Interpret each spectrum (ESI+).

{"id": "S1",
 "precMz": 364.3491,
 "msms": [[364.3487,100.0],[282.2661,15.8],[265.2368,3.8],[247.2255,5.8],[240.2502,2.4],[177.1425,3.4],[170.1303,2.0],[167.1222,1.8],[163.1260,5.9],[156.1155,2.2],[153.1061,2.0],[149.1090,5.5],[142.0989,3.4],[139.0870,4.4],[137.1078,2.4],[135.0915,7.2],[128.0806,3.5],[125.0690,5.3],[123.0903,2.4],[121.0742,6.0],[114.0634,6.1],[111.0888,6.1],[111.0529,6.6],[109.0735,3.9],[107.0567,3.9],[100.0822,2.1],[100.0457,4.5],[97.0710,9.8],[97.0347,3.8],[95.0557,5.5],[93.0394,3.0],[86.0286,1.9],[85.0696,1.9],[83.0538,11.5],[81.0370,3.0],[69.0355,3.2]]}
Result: By mass alone: 139.0870 C7H11N2O+, 137.1078 C8H13N2+, 135.0915 C8H11N2+. Retention 5.7 min.

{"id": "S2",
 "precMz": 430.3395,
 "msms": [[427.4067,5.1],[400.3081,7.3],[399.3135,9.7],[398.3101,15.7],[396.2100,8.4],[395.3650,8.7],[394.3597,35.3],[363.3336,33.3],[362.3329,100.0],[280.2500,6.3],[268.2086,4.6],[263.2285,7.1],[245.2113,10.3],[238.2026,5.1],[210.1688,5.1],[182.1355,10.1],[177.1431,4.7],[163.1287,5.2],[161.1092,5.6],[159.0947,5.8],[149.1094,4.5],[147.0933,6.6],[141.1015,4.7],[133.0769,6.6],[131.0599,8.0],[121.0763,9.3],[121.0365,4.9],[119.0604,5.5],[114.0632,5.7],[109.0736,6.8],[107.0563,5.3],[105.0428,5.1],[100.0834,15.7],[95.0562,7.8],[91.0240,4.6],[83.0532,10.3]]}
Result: By mass alone: 131.0599 C8H7N2+, 121.0763 C7H9N2+, 119.0604 C7H7N2+. Retention 5.4 min.

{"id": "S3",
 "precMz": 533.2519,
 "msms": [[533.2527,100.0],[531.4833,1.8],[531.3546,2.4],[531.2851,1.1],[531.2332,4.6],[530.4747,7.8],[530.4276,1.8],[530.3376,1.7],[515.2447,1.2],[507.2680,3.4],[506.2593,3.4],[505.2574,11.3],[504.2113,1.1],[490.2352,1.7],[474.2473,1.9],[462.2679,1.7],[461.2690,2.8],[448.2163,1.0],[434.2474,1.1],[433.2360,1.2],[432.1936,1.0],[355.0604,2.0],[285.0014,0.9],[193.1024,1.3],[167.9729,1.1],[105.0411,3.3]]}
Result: Ion formula probably C30H38NaO7+. Retention 5.3 min.

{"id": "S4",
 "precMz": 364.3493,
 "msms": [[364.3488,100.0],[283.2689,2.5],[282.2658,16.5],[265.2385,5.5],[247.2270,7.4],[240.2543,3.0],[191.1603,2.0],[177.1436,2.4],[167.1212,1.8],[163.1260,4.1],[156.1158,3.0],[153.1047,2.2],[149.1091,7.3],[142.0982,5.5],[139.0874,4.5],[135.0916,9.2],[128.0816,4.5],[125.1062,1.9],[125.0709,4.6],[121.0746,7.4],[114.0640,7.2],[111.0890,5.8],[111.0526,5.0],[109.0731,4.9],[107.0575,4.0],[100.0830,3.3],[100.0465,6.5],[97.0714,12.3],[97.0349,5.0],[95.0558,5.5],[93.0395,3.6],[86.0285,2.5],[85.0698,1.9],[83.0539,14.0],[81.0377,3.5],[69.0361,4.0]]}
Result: By mass alone: 135.0916 C8H11N2+, 128.0816 C5H10N3O+, 125.0709 C6H9N2O+. Retention 5.8 min.

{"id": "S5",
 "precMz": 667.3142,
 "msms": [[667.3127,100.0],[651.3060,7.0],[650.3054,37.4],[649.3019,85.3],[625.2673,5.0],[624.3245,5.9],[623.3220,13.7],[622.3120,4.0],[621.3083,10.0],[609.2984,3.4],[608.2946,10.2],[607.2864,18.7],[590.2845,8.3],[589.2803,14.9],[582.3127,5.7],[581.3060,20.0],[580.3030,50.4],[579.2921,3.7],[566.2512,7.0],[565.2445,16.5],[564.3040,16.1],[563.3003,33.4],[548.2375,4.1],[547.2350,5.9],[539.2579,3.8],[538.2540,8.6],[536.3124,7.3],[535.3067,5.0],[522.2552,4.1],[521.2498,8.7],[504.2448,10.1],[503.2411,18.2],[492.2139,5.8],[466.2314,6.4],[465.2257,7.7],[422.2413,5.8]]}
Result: Ion formula probably C38H43N4O7+. Retention 5.6 min.

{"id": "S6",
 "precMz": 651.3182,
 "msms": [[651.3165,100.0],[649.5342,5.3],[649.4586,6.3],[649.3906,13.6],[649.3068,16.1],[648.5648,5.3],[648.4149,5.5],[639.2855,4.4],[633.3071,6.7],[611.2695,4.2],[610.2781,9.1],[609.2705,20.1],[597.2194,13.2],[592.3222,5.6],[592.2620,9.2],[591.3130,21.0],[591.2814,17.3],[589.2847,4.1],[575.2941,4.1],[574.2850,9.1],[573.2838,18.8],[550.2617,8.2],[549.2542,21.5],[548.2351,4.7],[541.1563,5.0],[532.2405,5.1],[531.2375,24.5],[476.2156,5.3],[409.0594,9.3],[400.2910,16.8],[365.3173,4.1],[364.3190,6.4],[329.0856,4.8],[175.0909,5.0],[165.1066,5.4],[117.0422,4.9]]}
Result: Composition C38H43N4O6+; not identified further. This scan alone may not settle the call. Retention 5.4 min.

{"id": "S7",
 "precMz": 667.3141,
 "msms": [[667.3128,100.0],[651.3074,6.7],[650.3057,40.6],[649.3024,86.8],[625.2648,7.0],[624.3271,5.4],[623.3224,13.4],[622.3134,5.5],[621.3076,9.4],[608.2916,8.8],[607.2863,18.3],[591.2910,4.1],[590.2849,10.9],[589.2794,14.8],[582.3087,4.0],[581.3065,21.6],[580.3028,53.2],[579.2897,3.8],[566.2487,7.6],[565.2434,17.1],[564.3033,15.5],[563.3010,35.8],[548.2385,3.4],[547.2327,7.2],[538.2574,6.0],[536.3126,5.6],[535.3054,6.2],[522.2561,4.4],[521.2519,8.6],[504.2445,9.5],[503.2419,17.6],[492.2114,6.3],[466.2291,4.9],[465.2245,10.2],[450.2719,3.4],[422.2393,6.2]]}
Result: Ion formula probably C38H43N4O7+. Retention 5.7 min.

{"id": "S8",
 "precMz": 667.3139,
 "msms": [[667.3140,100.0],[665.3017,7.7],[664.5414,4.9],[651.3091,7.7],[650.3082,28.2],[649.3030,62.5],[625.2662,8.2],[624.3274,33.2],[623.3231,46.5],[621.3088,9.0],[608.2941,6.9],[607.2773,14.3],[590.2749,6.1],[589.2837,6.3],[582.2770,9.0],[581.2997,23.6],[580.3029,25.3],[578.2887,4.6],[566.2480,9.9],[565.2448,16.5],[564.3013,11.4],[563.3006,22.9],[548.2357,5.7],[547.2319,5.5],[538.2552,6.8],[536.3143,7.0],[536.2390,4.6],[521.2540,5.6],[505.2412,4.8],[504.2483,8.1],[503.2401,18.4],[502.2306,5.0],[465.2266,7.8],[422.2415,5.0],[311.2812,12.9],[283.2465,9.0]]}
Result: Ion formula probably C38H43N4O7+. (p = 0.55). Retention 5.6 min.
Peak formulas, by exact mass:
465.2266: C28H33O6+
503.2401: C29H33N3O5+•
504.2483: C29H34N3O5+ (loss of C9H9NO2)
536.2390: C29H34N3O7+ (loss of C9H9N)
538.2552: C29H36N3O7+ (loss of C9H7N)
565.2448: C33H33N4O5+ (loss of C5H10O2)
581.2997: C36H41N2O5+ (loss of C2H2N2O2)
621.3088: C37H41N4O5+ (loss of CH2O2)
623.3231: C37H43N4O5+ (loss of CO2)
625.2662: C35H37N4O7+ (loss of C3H6)
649.3030: C38H41N4O6+ (loss of H2O)
667.3140: precursor

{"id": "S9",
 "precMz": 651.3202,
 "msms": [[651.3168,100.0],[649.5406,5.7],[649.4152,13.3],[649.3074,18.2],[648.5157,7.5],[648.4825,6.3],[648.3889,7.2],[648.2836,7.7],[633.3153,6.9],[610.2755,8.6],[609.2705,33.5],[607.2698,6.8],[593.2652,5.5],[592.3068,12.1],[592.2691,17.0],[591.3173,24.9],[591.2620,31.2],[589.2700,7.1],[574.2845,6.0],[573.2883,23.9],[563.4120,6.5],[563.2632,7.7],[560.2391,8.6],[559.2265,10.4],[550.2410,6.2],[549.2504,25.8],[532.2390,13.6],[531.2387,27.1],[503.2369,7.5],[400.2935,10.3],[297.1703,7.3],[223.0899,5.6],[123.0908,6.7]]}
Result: Ion formula probably C38H43N4O6+. (p = 0.76). Retention 5.4 min.
Peak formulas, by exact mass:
123.0908: C7H11N2+
503.2369: C36H29N3+•
531.2387: C33H31N4O3+ (loss of C5H12O3)
532.2390: C37H30N3O+ (loss of CH13NO5)
549.2504: C33H33N4O4+ (loss of C5H10O2)
563.2632: C34H35N4O4+ (loss of C4H8O2)
574.2845: C37H38N2O4+•
589.2700: C37H37N2O5+ (loss of CH6N2O)
592.2691: C37H38NO6+ (loss of CH5N3)
593.2652: C36H37N2O6+ (loss of C2H6N2)
607.2698: C36H37N3O6+•
609.2705: C35H37N4O6+ (loss of C3H6)
651.3168: precursor

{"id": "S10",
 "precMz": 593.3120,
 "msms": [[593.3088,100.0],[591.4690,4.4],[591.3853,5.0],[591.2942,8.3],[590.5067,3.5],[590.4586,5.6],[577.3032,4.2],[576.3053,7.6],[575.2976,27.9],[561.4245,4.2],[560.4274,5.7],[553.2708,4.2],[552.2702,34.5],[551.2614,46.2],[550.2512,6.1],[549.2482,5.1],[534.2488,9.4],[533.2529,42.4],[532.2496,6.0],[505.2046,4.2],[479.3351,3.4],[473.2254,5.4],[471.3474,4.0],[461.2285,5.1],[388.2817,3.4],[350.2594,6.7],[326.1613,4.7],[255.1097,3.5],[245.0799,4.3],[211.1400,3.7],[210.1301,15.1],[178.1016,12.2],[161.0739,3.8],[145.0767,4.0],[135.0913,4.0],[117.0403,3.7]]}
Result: Ranked ion formulas (unconfirmed): C27H49N2O10S+ (73% of fragment height). By mass alone: 135.0913 C8H11N2+. Retention 5.5 min.

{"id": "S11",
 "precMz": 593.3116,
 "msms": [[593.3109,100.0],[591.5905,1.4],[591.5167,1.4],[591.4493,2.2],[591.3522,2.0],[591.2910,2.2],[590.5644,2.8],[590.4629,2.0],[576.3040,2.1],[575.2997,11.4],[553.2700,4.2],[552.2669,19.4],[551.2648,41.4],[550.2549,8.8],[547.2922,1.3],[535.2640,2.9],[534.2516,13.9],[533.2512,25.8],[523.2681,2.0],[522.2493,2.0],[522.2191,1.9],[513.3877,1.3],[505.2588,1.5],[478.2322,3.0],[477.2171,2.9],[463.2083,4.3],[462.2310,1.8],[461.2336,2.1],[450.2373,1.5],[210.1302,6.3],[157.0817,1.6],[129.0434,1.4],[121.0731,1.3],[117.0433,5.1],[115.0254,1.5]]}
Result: Mass differences fit H2O to 575.2997, C3H6 to 551.2648. Retention 5.4 min.

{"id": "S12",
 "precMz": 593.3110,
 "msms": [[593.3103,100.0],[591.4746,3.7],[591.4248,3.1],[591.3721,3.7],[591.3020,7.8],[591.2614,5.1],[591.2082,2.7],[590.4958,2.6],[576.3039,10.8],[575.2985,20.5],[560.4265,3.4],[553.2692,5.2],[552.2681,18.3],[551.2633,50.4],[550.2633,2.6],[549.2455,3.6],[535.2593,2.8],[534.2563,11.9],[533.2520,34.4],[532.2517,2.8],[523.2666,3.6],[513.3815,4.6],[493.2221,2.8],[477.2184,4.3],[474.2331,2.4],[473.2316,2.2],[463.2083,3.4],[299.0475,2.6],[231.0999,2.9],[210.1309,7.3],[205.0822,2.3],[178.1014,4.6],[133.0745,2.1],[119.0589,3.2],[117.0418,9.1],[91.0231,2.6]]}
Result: Mass differences fit H2O to 575.2985, C3H6 to 551.2633. Retention 5.5 min.

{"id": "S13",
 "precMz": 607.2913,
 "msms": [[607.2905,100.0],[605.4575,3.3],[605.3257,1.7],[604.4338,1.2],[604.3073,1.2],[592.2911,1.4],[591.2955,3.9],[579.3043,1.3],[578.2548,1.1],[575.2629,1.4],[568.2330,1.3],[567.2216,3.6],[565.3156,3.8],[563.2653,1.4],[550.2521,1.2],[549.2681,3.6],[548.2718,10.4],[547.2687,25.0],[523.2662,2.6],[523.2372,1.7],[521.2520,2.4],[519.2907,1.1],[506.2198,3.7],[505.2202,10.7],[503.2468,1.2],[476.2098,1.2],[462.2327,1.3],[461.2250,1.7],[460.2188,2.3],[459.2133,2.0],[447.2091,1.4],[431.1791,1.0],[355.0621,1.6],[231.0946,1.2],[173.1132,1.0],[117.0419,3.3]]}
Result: Ion formula probably C36H39N4O5+. This scan alone may not settle the call. Retention 5.5 min.

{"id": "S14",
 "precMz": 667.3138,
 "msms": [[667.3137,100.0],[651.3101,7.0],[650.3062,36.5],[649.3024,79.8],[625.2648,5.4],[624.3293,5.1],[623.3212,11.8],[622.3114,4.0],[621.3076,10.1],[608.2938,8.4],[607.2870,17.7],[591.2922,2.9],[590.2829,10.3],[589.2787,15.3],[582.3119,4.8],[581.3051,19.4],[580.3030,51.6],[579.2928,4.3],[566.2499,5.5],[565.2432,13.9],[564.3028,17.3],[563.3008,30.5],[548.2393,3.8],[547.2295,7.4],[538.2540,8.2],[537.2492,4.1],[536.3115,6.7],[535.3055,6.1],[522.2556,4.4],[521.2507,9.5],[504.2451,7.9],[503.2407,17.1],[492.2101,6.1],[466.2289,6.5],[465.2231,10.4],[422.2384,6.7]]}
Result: Ion formula probably C38H43N4O7+. Retention 5.7 min.

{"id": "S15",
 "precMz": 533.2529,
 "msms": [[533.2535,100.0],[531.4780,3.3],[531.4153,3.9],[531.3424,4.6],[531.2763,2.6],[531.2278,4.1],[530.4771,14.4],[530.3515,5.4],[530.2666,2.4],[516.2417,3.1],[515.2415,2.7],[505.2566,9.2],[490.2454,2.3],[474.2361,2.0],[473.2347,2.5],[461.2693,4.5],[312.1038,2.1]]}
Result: Ion formula probably C30H38NaO7+. This scan alone may not settle the call. Retention 5.3 min.

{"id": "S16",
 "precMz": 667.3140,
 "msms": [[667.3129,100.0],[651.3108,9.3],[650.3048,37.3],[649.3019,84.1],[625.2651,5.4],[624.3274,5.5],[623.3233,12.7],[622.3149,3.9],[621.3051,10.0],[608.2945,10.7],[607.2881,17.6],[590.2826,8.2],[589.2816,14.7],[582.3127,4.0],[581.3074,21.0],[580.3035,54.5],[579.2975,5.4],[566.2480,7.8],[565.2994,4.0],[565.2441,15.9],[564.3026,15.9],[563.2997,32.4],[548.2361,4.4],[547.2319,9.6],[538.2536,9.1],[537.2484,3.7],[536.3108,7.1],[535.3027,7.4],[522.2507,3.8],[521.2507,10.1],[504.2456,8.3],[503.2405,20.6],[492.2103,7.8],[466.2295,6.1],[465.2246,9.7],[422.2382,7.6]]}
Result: Ion formula probably C38H43N4O7+. Retention 5.7 min.

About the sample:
Source: Moorena bouillonii
Instrument: impact HD
Sample: extract: dichloromethane-methanol (2:1); setting: Guam; material: cyanobacterial biomass; latitude and longitude as deposited: 13.44 N, 144.64 E; shrimp association: shrimp
Project: Moorena bouillonii extracts
